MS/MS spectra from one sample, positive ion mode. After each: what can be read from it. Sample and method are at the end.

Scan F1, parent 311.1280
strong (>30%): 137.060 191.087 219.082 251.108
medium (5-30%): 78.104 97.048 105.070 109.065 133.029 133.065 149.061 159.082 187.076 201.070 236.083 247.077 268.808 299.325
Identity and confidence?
Ion formula probably C19H19O4+. Another ion of the same compound would help confirm this. Retention 4.2 min.

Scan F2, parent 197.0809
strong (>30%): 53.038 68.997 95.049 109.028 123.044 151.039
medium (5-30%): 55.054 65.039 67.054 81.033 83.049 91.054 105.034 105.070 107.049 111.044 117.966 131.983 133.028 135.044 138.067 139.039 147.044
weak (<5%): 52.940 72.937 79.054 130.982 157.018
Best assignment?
C10H13O4+; most likely C10H12O4 as [M+H]+. No structure assigned. (p = 0.73). Retention 3.5 min.
Peaks:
53.038 C4H5+
55.054 C4H7+
65.039 C5H5+
67.054 C5H7+
68.997 C3HO2+
79.054 C6H7+
81.033 C5H5O+
83.049 C5H7O+
91.054 C7H7+
95.049 C6H7O+
105.034 C7H5O+
105.070 C8H9+
107.049 C7H7O+
109.028 C6H5O2+
111.044 C6H7O2+
123.044 C7H7O2+
133.028 C8H5O2+
135.044 C8H7O2+
139.039 C7H7O3+
147.044 C9H7O2+
151.039 C8H7O3+

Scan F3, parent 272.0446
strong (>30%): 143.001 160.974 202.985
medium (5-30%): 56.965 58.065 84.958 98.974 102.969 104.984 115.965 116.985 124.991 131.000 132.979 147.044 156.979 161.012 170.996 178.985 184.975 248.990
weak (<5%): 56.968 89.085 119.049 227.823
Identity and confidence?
Reads as inorganic or metal-containing ion. (p = 0.65). Retention 3.8 min.

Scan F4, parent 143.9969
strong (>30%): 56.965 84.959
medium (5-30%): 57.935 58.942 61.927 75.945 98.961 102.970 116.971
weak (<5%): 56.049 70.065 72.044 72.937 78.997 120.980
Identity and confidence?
Reads as inorganic or metal-containing ion. (p = 0.80). Retention 2.9 min.

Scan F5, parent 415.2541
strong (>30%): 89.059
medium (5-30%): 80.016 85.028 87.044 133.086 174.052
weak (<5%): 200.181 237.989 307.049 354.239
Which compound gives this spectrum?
Likely Nonaethylene glycol, OCCOCCOCCOCCOCCOCCOCCOCCOCCO (C18H38O10, [M+H]+). (p = 0.86). Retention 4.1 min.
Structure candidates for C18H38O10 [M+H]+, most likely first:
Nonaethylene glycol, OCCOCCOCCOCCOCCOCCOCCOCCOCCO 0.86
something else 0.14
Peaks:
85.028 C4H5O2+
87.044 C4H7O2+
89.059 C4H9O2+
133.086 C6H13O3+

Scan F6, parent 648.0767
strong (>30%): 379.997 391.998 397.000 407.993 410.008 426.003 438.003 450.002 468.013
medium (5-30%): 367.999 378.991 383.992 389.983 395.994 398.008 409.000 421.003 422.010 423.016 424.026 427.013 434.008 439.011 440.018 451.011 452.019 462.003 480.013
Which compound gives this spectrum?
Mass differences fit C6H12O6 to 468.013. No formula scored well. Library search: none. Retention 3.7 min.

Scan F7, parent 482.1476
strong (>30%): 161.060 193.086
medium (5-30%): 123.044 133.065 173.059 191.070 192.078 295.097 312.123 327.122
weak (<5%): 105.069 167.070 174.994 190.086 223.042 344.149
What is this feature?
Low-mass fragments fit 123.044 C7H7O2+. No formula scored well. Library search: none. Retention 3.3 min.

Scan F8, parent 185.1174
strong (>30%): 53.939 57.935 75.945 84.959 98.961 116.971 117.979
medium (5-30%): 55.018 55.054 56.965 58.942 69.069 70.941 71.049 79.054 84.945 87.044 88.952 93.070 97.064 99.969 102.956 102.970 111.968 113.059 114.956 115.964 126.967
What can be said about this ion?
Ion formula probably C10H17O3+. The call may need more than this one scan. Some main peaks are unassigned, so the spectrum may be mixed. Retention 3.0 min.

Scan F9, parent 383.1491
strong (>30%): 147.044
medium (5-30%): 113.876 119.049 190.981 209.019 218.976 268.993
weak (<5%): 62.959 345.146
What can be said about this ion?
Ion formula probably C22H23O6+. (p = 0.83). Retention 3.8 min.
Peaks:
119.049 C8H7O+
147.044 C9H7O2+

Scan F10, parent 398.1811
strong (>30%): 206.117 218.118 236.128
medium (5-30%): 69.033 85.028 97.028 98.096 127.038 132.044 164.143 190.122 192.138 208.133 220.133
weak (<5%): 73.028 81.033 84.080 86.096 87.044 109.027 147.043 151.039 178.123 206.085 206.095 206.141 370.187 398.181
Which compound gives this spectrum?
C19H28NO8+; most likely C19H27NO8 as [M+H]+. No structure assigned. (p = 0.75). Retention 3.7 min.
Peaks:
69.033 C4H5O+
85.028 C4H5O2+
97.028 C5H5O2+
98.096 C6H12N+
127.038 C6H7O3+
132.044 C8H6NO+
164.143 C11H18N+
190.122 C12H16NO+
192.138 C12H18NO+
206.117 C12H16NO2+
208.133 C12H18NO2+
218.118 C13H16NO2+
220.133 C13H18NO2+
236.128 C13H18NO3+
398.181 precursor

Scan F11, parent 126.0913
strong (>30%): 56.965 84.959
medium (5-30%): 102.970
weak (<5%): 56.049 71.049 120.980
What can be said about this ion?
Ion formula probably C7H12NO+. The call may need more than this one scan. Some main peaks are unassigned, so the spectrum may be mixed. Retention 2.9 min.

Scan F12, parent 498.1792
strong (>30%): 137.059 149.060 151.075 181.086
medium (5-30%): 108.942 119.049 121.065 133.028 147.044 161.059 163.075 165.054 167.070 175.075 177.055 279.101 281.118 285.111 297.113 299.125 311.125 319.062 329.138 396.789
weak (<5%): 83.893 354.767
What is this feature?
Ion formula probably C26H29ClN3O5+. (p = 0.51). Retention 3.2 min.
Peaks:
119.049 C8H7O+
121.065 C8H9O+
133.028 C8H5O2+
137.059 C8H9O2+
147.044 C9H7O2+
149.060 C9H9O2+
151.075 C9H11O2+
161.059 C10H9O2+
163.075 C10H11O2+
165.054 C9H9O3+
167.070 C9H11O3+
175.075 C11H11O2+
177.055 C10H9O3+
181.086 C10H13O3+
279.101 C18H15O3+
285.111 C17H17O4+
319.062 C19H12ClN2O+
329.138 C19H21O5+

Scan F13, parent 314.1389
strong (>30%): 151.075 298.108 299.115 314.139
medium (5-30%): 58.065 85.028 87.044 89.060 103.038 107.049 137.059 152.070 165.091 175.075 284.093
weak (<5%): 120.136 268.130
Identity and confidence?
C18H20NO4+; most likely C18H19NO4 as [M+H]+. No structure assigned. (p = 0.71). Retention 3.4 min.
Peaks:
58.065 C3H8N+
85.028 C4H5O2+
87.044 C4H7O2+
103.038 C4H7O3+
107.049 C7H7O+
137.059 C8H9O2+
151.075 C9H11O2+
152.070 C8H10NO2+
165.091 C10H13O2+
175.075 C11H11O2+
299.115 C17H17NO4+•
314.139 precursor

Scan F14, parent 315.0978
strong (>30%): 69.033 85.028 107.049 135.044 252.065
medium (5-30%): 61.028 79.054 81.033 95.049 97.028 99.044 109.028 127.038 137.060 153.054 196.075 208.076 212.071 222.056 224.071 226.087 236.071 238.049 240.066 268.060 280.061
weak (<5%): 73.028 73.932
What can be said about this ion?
C16H15N2O5+; most likely C16H14N2O5 as [M+H]+. No structure assigned. (p = 0.73). Retention 3.1 min.
Peaks:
61.028 C2H5O2+
69.033 C4H5O+
73.028 C3H5O2+
79.054 C6H7+
81.033 C5H5O+
85.028 C4H5O2+
95.049 C6H7O+
97.028 C5H5O2+
99.044 C5H7O2+
107.049 C7H7O+
109.028 C6H5O2+
127.038 C6H7O3+
135.044 C8H7O2+
137.060 C8H9O2+
153.054 C8H9O3+
196.075 C13H10NO+
208.076 C14H10NO+
212.071 C13H10NO2+
224.071 C14H10NO2+
236.071 C15H10NO2+
238.049 C14H8NO3+
252.065 C15H10NO3+
268.060 C15H10NO4+

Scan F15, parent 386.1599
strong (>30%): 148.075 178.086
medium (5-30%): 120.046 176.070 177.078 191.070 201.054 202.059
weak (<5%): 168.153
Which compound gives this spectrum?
Ion formula probably C21H24NO6+. (p = 0.65). Retention 4.2 min.
Structure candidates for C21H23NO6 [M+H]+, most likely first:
COc1ccc(C2=NOC(Cc3ccc(OC(C)=O)c(OC)c3)C2)c(OC)c1 0.11
something else 0.89
Peaks:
148.075 C9H10NO+
176.070 C10H10NO2+
177.078 C10H11NO2+•
178.086 C10H12NO2+
191.070 C11H11O3+
201.054 C12H9O3+

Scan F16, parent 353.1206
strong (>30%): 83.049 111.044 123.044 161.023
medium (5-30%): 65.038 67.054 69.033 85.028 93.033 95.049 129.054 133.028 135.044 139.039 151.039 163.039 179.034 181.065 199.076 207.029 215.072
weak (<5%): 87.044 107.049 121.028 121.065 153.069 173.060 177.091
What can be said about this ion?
Low-mass fragments fit 139.039 C7H7O3+, 129.054 C6H9O3+, 123.044 C7H7O2+, 111.044 C6H7O2+, 95.049 C6H7O+, 93.033 C6H5O+, 85.028 C4H5O2+, 83.049 C5H7O+, 69.033 C4H5O+, 67.054 C5H7+, 65.038 C5H5+. Formula candidates: C15H22NaO8+ 0.24. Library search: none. Retention 3.2 min.

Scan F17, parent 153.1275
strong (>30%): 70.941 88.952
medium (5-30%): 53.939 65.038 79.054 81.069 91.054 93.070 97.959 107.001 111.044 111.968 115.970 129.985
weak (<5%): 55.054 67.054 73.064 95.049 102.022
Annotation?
C10H17O+; most likely C10H16O as [M+H]+. No structure assigned. Some main peaks are unassigned, so the spectrum may be mixed. Retention 3.9 min.

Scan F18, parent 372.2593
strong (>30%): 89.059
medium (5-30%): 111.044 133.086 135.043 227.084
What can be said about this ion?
Ion formula probably C16H38NO8+. (p = 0.59). Retention 3.5 min.
Peaks:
89.059 C4H9O2+
111.044 C6H7O2+
133.086 C6H13O3+
135.043 C8H7O2+

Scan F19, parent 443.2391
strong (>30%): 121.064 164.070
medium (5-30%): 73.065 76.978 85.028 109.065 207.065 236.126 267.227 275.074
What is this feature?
Low-mass fragments fit 121.064 C8H9O+, 85.028 C4H5O2+, 73.065 C4H9O+. No formula scored well. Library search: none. Retention 4.0 min.

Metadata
Sample origin: Piper nigrum
Preparation in this study: Plant extracts analysed by untargeted LC-MS/MS on an Orbitrap ID-X; injection volume 1 uL for samples, 10 uL for blanks.
Sample metadata: method: Orbitrap ID-X, LC-MS/MS
Dataset: MZmine-GNPS FBMN-IIMN Workshop Prague 2021 Raw and Processeed Data
